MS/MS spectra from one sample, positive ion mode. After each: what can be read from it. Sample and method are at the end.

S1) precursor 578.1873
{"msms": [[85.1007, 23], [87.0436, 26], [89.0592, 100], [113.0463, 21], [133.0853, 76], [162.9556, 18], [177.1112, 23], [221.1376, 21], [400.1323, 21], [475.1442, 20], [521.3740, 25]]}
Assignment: Candidate ion formulas, none certain: C31H29N3NaO7+ (score 0.21, explains 85%). The spectrum may be mixed. Retention 197 s. CE 35.

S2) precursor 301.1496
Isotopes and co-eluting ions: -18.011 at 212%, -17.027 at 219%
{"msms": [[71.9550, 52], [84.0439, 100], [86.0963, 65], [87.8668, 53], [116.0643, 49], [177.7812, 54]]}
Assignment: Composition C12H21N4O5+; not identified further. Another ion of the same compound would help confirm this. Much of the strong signal is not assigned to this ion. Retention 195 s. CE 35.

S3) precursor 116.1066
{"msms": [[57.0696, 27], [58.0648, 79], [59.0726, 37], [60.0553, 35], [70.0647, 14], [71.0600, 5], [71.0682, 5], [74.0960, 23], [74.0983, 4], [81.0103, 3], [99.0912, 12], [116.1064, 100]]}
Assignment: C6H14NO+; most likely C6H14NO as [M]+. No structure assigned. Estimated probability 0.80. The spectrum may be mixed. Retention 201 s. CE 35.
Structure candidates for C6H14NO [M]+, most likely first: Acetonyltrimethylammonium, CC(=O)C[N+](C)(C)C: 50%; other: 50%
Fragment ions: 57.0696: C4H9+ (C2H5NO lost); 58.0648: C3H8N+ (C3H6O lost); 70.0647: C4H8N+ (C2H6O lost); 74.0960: C4H12N+ (C2H2O lost); 116.1064: C6H14NO+ precursor

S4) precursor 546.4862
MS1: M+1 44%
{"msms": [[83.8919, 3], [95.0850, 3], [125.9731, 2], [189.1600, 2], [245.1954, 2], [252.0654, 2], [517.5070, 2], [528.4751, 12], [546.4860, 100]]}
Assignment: Best ion formula, uncertain: C35H64NO3+. Estimated probability 0.84. Retention 200 s. CE 35.
Fragment ions: 95.0850: C7H11+; 528.4751: C35H62NO2+ (H2O lost); 546.4860: C35H64NO3+ precursor

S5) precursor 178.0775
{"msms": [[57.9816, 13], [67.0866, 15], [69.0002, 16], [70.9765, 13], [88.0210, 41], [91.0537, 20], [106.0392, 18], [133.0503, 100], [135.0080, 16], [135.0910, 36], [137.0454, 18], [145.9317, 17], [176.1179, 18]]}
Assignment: Unknown. The spectrum may be mixed. Retention 197 s. CE 35.

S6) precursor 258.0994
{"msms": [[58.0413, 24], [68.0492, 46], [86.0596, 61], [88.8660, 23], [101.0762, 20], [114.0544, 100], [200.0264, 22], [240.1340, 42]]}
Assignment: Candidate ion formulas, none certain: C11H17ClN3O2+ (score 0.41, explains 59%); C8H20NO6S+ (score 0.15, explains 59%); C10H17N3O3P+ (score 0.09, explains 59%). The spectrum may be mixed. Retention 198 s. CE 35.

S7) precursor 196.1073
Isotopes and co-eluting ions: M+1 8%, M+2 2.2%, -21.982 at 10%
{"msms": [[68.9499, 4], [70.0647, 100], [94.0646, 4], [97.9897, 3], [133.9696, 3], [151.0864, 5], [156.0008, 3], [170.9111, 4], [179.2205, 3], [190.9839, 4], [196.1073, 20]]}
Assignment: Best ion formula, uncertain: C9H14N3O2+. Estimated probability 0.75. Retention 196 s. CE 35.
Fragment ions: 70.0647: C4H8N+; 94.0646: C6H8N+; 151.0864: C8H11N2O+ (CH3NO lost); 196.1073: C9H14N3O2+ precursor

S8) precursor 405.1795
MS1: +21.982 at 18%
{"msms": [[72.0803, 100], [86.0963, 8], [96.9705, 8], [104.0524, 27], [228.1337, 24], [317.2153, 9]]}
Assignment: No confident match or formula. Retention 199 s. CE 35.

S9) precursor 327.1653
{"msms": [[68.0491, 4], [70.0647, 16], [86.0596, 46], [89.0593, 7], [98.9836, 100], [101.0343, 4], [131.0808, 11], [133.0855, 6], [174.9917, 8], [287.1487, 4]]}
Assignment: Unassigned. The spectrum may be mixed. Retention 202 s. CE 35.

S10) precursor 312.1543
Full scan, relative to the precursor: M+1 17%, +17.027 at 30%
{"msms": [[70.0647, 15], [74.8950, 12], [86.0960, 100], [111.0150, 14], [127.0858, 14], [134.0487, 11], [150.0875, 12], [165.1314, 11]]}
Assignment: Candidate ion formulas, none certain: C14H22N3O5+ (score 0.83, explains 60%). Top candidate: [M+H]+ of C14H21N3O5. Under C14H22N3O5+: fragment formulas: 150.0875 C4H12N3O3+, 127.0858 C6H11N2O+, 86.0960 C5H12N+, 70.0647 C4H8N+. Retention 199 s. CE 35.

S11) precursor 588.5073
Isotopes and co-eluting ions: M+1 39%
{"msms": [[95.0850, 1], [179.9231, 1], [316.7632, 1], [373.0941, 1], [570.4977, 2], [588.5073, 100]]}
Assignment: Likely inorganic or metal-containing ion. Estimated probability 0.65. Retention 190 s. CE 35.

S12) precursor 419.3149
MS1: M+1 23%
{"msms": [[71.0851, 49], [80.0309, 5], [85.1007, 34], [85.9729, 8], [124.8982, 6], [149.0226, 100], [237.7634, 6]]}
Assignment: C26H43O4+; most likely C26H42O4 as [M+H]+. No structure assigned. Estimated probability 0.96. Retention 202 s. CE 35.
Structure candidates for C26H42O4 [M+H]+, most likely first: Diisononyl phthalate, CC(C)CCCCCCOC(=O)c1ccccc1C(=O)OCCCCCCC(C)C: 30%; Bis(3,5,5-trimethylhexyl) phthalate, CC(CCOC(=O)c1ccccc1C(=O)OCCC(C)CC(C)(C)C)CC(C)(C)C: 5%; bis(2,4-dimethylheptyl) benzene-1,2-dicarboxylate, CCCC(C)CC(C)COC(=O)c1ccccc1C(=O)OCC(C)CC(C)CCC: 3%; other: 62%
Fragment ions: 71.0851: C5H11+; 85.1007: C6H13+; 149.0226: C8H5O3+

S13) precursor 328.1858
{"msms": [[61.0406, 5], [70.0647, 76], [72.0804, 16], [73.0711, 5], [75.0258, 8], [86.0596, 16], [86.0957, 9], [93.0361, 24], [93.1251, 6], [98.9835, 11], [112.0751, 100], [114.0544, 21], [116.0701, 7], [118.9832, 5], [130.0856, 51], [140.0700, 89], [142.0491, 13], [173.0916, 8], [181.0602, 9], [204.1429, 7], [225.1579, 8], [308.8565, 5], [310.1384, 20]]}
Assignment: C15H26N3O5+; most likely C15H25N3O5 as [M+H]+. No structure assigned. Estimated probability 0.71. The spectrum may be mixed. Retention 194 s. CE 35.
Fragment ions: 70.0647: C4H8N+; 72.0804: C4H10N+; 86.0596: C4H8NO+; 86.0957: C5H12N+; 112.0751: C6H10NO+; 114.0544: C5H8NO2+; 116.0701: C5H10NO2+; 130.0856: C6H12NO2+; 140.0700: C7H10NO2+; 142.0491: C6H8NO3+; 173.0916: C7H13N2O3+; 181.0602: C8H9N2O3+; 225.1579: C12H21N2O2+

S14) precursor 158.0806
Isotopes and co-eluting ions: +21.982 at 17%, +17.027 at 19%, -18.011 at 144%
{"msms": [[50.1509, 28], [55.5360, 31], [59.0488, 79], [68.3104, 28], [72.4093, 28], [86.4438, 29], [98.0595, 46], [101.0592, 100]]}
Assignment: C7H12NO3+; most likely C7H11NO3 as [M+H]+. No structure assigned. Estimated probability 0.79. Retention 203 s. CE 35.
Structure candidates for C7H11NO3 [M+H]+, most likely first: methyl 2-methyl-4-(methylideneamino)-4-oxobutanoate, C=NC(=O)CC(C)C(=O)OC: 10%; other: 90%
Fragment ions: 59.0488: C3H7O+ (C4H5NO2 lost); 98.0595: C5H8NO+ (C2H4O2 lost); 101.0592: C5H9O2+ (C2H3NO lost)

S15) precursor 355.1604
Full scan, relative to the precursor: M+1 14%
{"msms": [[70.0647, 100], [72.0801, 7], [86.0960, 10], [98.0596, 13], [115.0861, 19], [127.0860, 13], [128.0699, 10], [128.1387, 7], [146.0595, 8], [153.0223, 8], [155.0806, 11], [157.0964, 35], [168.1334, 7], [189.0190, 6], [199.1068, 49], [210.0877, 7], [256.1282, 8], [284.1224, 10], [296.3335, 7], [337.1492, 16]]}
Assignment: Candidate ion formulas, none certain: C15H23N4O6+ (score 0.83, explains 83%). Top candidate: [M+H]+ of C15H22N4O6. Under C15H23N4O6+: main product ions: 337.1492 C15H21N4O5+, 284.1224 C12H18N3O5+, 256.1282 C11H18N3O4+, 199.1068 C9H15N2O3+, 157.0964 C7H13N2O2+, 155.0806 C7H11N2O2+, 146.0595 C9H8NO+, 128.0699 C6H10NO2+, 127.0860 C6H11N2O+, 115.0861 C5H11N2O+, 98.0596 C5H8NO+, 86.0960 C5H12N+, 72.0801 C4H10N+, 70.0647 C4H8N+. Neutral losses: H2O to 337.1492. Retention 203 s. CE 35.

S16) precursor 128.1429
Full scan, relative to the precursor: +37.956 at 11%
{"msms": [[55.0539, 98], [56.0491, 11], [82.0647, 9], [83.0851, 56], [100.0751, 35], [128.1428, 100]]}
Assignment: [M+H]+ of C8H17N; best candidate, uncertain: N,N-Dimethylcyclohexanamine, CN(C)C1CCCCC1. Likely class: Organonitrogen compounds. Estimated probability 0.65. Retention 190 s. CE 35.
Structure candidates for C8H17N [M+H]+, most likely first: N,N-Dimethylcyclohexanamine, CN(C)C1CCCCC1: 65%; other: 35%
Fragment ions: 55.0539: C4H7+ (C4H11N lost); 56.0491: C3H6N+ (C5H12 lost); 83.0851: C6H11+ (C2H7N lost); 128.1428: C8H18N+ precursor

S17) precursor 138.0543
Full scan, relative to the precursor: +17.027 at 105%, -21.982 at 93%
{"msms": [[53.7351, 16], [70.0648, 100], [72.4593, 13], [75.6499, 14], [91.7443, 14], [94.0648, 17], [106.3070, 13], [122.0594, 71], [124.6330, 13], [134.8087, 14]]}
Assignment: Composition C7H8NO2+; not identified further. Retention 202 s. CE 35.

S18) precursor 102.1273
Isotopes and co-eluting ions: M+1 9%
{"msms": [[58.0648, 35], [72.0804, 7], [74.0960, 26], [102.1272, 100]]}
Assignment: Likely Triethylamine, CCN(CC)CC (C6H15N, [M+H]+). Likely class: Organonitrogen compounds. Estimated probability 0.77. Retention 196 s. CE 35.
Structure candidates for C6H15N [M+H]+, most likely first: Triethylamine, CCN(CC)CC: 77%; other: 23%
Fragment ions: 58.0648: C3H8N+ (C3H8 lost); 72.0804: C4H10N+ (C2H6 lost); 74.0960: C4H12N+ (C2H4 lost); 102.1272: C6H16N+ precursor

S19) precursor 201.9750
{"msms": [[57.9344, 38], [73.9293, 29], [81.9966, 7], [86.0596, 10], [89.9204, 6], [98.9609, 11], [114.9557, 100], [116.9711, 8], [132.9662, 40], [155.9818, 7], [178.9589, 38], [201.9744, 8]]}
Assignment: Likely inorganic or metal-containing ion. Estimated probability 0.80. The spectrum may be mixed. Retention 202 s. CE 35.

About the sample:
Source: Homo sapiens
Mass spectrometer: Obitrap ID-X Tribrid
Sample metadata: time: 834 days post-mortem; clinical group: deceased body donor; material: tibial bone; method: HILIC, positive ESI, metabolomics; decomposition stage: Skeletonised
Study: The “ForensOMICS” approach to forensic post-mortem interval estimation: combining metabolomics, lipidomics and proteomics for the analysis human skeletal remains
